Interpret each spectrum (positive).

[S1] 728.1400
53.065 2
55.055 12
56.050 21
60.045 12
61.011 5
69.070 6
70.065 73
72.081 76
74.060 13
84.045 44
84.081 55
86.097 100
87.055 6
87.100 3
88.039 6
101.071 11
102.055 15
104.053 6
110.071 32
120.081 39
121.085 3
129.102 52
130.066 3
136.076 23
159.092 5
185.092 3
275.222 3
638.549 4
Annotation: Low-mass fragments fit 86.097 C5H12N+, 72.081 C4H10N+, 70.065 C4H8N+. Commonly read as 86.097 (leucine or isoleucine immonium), 70.065 (proline immonium), though other structures fit. Retention 293 s.

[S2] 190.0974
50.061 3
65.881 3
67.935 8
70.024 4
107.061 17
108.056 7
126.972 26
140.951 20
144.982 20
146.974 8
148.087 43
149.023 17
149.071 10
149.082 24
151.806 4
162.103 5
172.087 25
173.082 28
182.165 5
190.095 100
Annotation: Neutral losses: H2O to 172.087, CO to 162.103, C2H2O to 148.087. Low-mass fragments fit 172.087 C10H10N3+, 149.082 C7H9N4+, 148.087 C8H10N3+. Retention 538 s.

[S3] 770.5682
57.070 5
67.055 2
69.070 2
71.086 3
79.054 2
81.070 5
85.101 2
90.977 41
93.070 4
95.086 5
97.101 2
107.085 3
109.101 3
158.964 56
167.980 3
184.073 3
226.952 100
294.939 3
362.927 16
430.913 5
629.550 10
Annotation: Neutral losses: C2H8NO4P to 629.550. Ion formula C43H81NO8P+; adduct and structure open. This scan alone may not settle the call. Much of the strong signal is not assigned to this ion. Retention 706 s.

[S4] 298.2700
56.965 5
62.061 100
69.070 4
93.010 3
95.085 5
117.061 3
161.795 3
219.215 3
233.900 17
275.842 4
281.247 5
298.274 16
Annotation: Low-mass fragments fit 95.085 C7H11+, 62.061 C2H8NO+. Retention 401 s.

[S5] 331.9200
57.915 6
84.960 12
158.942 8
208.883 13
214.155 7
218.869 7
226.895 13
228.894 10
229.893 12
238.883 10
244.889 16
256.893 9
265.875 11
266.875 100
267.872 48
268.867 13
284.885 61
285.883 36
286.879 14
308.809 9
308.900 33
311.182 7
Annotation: Reads as inorganic or metal-containing ion. (p = 0.80). Retention 723 s.

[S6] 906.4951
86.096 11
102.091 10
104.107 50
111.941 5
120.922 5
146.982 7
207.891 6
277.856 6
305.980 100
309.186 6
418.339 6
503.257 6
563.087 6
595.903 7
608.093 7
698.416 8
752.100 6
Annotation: Low-mass fragments fit 104.107 C5H14NO+, 86.096 C5H12N+. Commonly read as 104.107 (choline), though other structures fit. Retention 537 s.

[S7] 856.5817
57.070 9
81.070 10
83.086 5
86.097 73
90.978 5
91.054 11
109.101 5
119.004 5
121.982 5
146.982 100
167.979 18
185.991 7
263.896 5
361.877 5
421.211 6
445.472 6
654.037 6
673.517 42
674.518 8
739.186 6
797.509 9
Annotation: Likely the lipid PC 40:6 (C48H84NO8P, [M+Na]+). (p = 0.78). Retention 706 s.

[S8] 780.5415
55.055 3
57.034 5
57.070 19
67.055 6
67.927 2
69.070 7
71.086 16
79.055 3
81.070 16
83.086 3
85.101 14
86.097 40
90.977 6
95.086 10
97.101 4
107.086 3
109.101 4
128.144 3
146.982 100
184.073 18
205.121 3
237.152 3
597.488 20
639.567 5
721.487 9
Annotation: Low-mass fragments fit 86.097 C5H12N+, 71.086 C5H11+, 57.070 C4H9+. Retention 706 s.

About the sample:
Organism or sample type: Mus musculus
Acquired on: Q Exactive
Study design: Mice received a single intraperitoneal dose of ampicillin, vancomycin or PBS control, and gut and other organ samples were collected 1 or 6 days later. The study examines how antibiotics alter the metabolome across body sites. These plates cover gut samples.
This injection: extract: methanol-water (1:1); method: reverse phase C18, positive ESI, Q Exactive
Dataset: ABX 3D Mouse Plates 1-16
Keywords: 3DMouse
Repository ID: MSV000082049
